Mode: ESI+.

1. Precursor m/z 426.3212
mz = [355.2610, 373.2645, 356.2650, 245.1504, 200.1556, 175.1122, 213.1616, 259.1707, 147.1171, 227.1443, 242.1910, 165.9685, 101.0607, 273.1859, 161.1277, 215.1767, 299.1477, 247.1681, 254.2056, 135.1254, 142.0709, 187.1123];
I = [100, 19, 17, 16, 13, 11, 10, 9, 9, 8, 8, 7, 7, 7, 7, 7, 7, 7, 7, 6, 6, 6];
ann = ["C24H35O2+ loss of H9NO3", "", "", "", "C15H20+•", "C12H15O+", "", "", "C11H15+", "", "", "", "", "", "", "", "", "", "", "", "", "C13H15O+"]
ID: Tentatively cholic acid, CC(CCC(=O)O)C1CCC2C3C(O)CC4CC(O)CCC4(C)C3CC(O)C12C or a related isomer (C24H40O5, [M+NH4]+). Class: Steroids and steroid derivatives. RT 314 s.
Candidates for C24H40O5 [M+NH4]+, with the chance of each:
- cholic acid, CC(CCC(=O)O)C1CCC2C3C(O)CC4CC(O)CCC4(C)C3CC(O)C12C: 0.12
- 1beta,3alpha,7alpha-Trihydroxy-5beta-cholan-24-oic Acid, CC(CCC(=O)O)C1CCC2C3C(O)CC4CC(O)CC(O)C4(C)C3CCC12C: 0.05
- avicholic acid, CC(CCC(=O)O)C1C(O)CC2C3C(O)CC4CC(O)CCC4(C)C3CCC21C: 0.03
- something else: 0.80

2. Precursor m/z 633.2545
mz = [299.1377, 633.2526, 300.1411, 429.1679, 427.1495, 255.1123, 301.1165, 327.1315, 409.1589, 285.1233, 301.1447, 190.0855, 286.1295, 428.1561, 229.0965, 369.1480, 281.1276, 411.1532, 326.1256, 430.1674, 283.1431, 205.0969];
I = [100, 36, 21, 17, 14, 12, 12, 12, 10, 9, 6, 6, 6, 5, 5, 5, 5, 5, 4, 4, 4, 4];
ann = ["C17H19N2O3+", "precursor", "", "C27H25O5+", "C22H23N2O7+", "C15H15N2O2+", "C16H17N2O4+", "C18H19N2O4+", "", "C16H17N2O3+", "", "C11H12NO2+", "C13H20NO6+", "", "C13H13N2O2+", "C25H21O3+", "C17H17N2O2+", "C22H23N2O6+", "", "", "", ""]
ID: Tentative composition C33H37N4O9+. RT 315 s.

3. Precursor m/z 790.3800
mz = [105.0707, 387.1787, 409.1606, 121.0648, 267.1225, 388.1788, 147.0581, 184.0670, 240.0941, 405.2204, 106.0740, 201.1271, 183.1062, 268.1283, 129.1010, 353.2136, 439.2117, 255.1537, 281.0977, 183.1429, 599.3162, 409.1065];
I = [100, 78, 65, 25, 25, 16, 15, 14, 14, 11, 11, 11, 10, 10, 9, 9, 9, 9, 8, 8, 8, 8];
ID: Tentative composition C44H56NO12+. Another ion of the same compound would help confirm this. RT 317 s.

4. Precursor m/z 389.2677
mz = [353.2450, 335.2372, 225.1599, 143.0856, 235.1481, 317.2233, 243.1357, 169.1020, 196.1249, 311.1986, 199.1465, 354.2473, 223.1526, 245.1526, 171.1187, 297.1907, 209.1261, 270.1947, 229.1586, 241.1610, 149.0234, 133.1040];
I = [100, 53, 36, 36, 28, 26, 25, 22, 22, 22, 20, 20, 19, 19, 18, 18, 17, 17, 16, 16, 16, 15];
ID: The ion is C24H37O4+. RT 292 s.

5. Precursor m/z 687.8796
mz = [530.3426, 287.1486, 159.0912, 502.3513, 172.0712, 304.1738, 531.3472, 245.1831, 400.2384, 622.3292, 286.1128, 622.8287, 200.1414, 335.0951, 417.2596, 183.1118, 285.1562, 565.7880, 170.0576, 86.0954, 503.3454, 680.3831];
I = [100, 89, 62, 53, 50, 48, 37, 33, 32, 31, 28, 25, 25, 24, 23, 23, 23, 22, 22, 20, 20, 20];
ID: Fragments with one fitting formula: 159.0912 C10H11N2+, 86.0954 C5H12N+. Often a marker: 159.0912 (tryptophan immonium), 86.0954 (leucine or isoleucine immonium); isomers are possible. Formula: undetermined. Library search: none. RT 258 s.

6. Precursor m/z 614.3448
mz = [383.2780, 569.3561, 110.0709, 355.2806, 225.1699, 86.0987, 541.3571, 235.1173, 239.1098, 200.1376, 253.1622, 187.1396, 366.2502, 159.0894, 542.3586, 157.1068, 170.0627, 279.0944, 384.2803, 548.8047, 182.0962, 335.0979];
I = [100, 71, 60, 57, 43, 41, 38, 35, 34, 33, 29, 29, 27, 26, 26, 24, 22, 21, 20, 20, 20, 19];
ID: Formula: undetermined. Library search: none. RT 240 s.

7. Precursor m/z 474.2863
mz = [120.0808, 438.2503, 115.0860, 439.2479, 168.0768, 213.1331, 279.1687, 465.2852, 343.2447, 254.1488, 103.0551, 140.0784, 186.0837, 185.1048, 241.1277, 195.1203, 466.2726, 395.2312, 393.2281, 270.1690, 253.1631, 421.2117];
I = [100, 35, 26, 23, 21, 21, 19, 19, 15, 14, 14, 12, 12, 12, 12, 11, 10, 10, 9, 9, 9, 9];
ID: Losses from the precursor: H2O + NH3 to 439.2479. Fragments with one fitting formula: 120.0808 C8H10N+, 115.0860 C5H11N2O+. Often a marker: 120.0808 (phenylalanine immonium); isomers are possible. Formula: undetermined. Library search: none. RT 235 s.

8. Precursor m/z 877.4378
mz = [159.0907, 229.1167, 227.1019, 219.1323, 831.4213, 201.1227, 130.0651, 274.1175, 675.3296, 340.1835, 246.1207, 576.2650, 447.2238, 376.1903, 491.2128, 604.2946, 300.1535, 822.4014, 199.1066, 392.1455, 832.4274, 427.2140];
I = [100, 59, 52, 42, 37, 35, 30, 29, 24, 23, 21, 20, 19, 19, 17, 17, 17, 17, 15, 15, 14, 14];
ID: Fragments with one fitting formula: 159.0907 C10H11N2+, 130.0651 C9H8N+. Often a marker: 159.0907 (tryptophan immonium), 130.0651 (indole methylene); isomers are possible. Formula: undetermined. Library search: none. RT 287 s.

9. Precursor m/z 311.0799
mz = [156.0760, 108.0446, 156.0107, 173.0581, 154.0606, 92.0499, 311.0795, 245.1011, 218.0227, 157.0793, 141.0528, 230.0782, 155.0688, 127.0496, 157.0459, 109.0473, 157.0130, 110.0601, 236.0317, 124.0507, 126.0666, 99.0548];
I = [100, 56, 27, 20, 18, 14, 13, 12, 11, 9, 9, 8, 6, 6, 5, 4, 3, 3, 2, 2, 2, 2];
ann = ["C6H10N3O2+ (*Nc1cc(OC)nc(OC)n1)", "C6H6NO+", "C6H6NO2S+ (*S(=O)(=O)c1ccc(N)cc1)", "C9H7N3O+•", "C6H8N3O2+ (*Nc1cc(OC)nc(OC)n1)", "C6H6N+ (*c1ccc(N)cc1)", "precursor", "", "C6H8N3O4S+ (*S(=O)(=O)Nc1cc(OC)nc(OC)n1)", "", "", "", "", "C5H7N2O2+", "", "", "", "", "", "", "", ""]
ID: [M+H]+ of C12H14N4O4S, probably Sulfadimethoxine, COc1cc(NS(=O)(=O)c2ccc(N)cc2)nc(OC)n1. Class: Benzene and substituted derivatives. RT 230 s.
Candidates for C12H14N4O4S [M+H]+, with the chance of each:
- Sulfadimethoxine, COc1cc(NS(=O)(=O)c2ccc(N)cc2)nc(OC)n1: 0.78
- sulphamoprine, COc1cc(OC)nc(NS(=O)(=O)c2ccc(N)cc2)n1: 0.09
- Sulfadoxine, COc1ncnc(NS(=O)(=O)c2ccc(N)cc2)c1OC: 0.05
- something else: 0.08

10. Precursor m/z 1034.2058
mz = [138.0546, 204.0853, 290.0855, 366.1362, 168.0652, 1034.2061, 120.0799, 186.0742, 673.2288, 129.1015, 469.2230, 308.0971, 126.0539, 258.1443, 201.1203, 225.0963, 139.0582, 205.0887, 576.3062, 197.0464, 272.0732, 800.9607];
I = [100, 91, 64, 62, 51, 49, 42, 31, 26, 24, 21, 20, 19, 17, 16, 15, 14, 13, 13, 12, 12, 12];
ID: Fragments with one fitting formula: 120.0799 C8H10N+. Often a marker: 120.0799 (phenylalanine immonium); isomers are possible. Formula: undetermined. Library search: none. RT 305 s.

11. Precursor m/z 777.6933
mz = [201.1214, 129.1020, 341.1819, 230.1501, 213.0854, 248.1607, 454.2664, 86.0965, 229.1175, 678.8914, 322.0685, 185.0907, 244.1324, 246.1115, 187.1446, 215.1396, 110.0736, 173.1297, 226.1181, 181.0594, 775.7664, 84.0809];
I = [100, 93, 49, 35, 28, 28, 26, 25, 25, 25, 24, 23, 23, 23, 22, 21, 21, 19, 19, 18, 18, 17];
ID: Fragments with one fitting formula: 86.0965 C5H12N+, 84.0809 C5H10N+. Often a marker: 86.0965 (leucine or isoleucine immonium), 84.0809 (lysine or pipecolate immonium); isomers are possible. Formula: undetermined. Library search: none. RT 286 s.

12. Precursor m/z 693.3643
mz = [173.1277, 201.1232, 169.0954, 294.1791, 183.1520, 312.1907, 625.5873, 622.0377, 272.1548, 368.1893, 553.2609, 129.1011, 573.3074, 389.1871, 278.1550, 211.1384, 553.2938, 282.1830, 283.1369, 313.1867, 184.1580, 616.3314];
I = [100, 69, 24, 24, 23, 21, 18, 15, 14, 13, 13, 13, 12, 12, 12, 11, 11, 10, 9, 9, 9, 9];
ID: Formula: undetermined. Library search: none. RT 242 s.

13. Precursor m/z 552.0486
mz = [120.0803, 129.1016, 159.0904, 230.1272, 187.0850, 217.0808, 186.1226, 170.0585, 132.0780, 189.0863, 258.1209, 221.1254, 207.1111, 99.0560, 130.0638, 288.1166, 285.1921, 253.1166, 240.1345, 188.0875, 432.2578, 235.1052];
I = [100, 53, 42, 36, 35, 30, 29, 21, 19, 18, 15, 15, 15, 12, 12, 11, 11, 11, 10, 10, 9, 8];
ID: Fragments with one fitting formula: 120.0803 C8H10N+, 99.0560 C4H7N2O+. Often a marker: 120.0803 (phenylalanine immonium); isomers are possible. Formula: undetermined. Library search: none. RT 261 s.

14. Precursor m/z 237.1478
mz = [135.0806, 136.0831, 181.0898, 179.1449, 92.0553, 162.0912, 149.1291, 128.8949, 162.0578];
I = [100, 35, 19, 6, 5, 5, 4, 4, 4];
ann = ["C9H11O+", "", "", "", "", "", "", "", ""]
ID: Tentative composition C14H21O3+. Another ion of the same compound would help confirm this. RT 294 s.

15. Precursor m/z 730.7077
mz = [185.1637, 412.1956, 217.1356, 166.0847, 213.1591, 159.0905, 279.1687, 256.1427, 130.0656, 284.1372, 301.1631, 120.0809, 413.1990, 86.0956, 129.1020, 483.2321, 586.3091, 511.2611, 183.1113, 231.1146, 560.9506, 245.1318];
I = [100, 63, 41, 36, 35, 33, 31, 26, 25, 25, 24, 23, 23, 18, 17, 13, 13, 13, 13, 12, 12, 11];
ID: Fragments with one fitting formula: 159.0905 C10H11N2+, 130.0656 C9H8N+, 120.0809 C8H10N+, 86.0956 C5H12N+. Often a marker: 159.0905 (tryptophan immonium), 130.0656 (indole methylene), 120.0809 (phenylalanine immonium); isomers are possible. Formula: undetermined. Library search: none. RT 279 s.

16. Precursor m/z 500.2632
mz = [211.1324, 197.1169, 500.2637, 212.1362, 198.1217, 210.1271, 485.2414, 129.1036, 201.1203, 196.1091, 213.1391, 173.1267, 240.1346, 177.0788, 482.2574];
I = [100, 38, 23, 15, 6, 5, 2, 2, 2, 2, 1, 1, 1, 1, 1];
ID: Tentative composition C31H35N2O4+. What was isolated is the M+1 isotope of that ion. RT 282 s.

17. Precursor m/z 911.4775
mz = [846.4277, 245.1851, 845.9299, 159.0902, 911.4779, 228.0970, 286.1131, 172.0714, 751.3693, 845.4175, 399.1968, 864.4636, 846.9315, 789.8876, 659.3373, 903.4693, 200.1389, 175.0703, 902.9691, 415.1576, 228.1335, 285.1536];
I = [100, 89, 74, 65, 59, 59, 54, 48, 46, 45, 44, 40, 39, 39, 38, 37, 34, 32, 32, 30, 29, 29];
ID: Formula: undetermined. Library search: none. RT 258 s.

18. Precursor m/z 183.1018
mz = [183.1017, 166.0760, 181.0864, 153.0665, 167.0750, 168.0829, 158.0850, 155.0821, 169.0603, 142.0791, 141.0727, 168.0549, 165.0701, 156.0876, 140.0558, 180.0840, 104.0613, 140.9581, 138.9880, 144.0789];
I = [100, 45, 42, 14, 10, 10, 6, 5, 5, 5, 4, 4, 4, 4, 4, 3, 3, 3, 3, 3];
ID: Tentative composition C10H15O3+. May be an in-source fragment. RT 318 s.

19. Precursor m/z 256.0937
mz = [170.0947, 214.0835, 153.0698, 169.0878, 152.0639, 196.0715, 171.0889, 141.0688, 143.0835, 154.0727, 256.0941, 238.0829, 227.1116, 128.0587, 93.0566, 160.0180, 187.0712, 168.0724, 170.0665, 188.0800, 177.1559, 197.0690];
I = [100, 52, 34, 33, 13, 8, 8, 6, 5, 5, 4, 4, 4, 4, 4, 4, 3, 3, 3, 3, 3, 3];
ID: Losses from the precursor: C2H2O to 214.0835. Formula candidates: C8H19NO6P+ 0.61. If right, neutral C8H18NO6P, [M+H]+. If C8H19NO6P+: fragment formulas: 238.0829 C8H17NO5P+, 214.0835 C6H17NO5P+, 170.0947 C5H17NO3P+. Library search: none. RT 247 s.

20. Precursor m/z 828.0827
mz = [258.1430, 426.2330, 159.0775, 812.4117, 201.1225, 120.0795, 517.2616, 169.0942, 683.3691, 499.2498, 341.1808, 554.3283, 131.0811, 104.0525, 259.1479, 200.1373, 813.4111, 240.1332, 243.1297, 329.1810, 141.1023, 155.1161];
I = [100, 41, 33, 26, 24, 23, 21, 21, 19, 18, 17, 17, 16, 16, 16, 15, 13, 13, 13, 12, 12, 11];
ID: Fragments with one fitting formula: 141.1023 C7H13N2O+, 131.0811 C5H11N2O2+. Formula: undetermined. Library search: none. RT 289 s.

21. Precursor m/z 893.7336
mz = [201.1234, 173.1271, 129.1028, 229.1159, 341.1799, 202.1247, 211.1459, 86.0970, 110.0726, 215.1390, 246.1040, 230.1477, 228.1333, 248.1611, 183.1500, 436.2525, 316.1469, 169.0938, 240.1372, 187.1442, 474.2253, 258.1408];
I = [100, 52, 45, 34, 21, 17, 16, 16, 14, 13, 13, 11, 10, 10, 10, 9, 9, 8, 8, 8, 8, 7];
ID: Fragments with one fitting formula: 129.1028 C6H13N2O+, 86.0970 C5H12N+. Often a marker: 86.0970 (leucine or isoleucine immonium); isomers are possible. Formula: undetermined. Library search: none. RT 304 s.

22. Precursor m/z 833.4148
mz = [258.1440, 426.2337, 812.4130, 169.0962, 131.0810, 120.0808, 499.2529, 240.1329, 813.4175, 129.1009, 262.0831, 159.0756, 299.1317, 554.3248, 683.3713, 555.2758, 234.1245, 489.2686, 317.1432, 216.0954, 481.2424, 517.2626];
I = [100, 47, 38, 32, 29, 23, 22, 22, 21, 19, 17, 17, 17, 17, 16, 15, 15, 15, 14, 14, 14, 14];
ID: Fragments with one fitting formula: 159.0756 C6H11N2O3+, 131.0810 C5H11N2O2+, 120.0808 C8H10N+. Often a marker: 120.0808 (phenylalanine immonium); isomers are possible. Formula: undetermined. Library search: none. RT 269 s.

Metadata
Organism or sample type: Mus musculus
Acquired on: impact
This injection: extract: methanol-water (1:1); material: caecum tissue; method: C18 RP-UHPLC, Bruker Maxis Impact, positive ESI; health: colorectal cancer
Study: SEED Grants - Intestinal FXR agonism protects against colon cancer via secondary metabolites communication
Tags: SEED Grants, Mouse, GNPS, Metabolomics
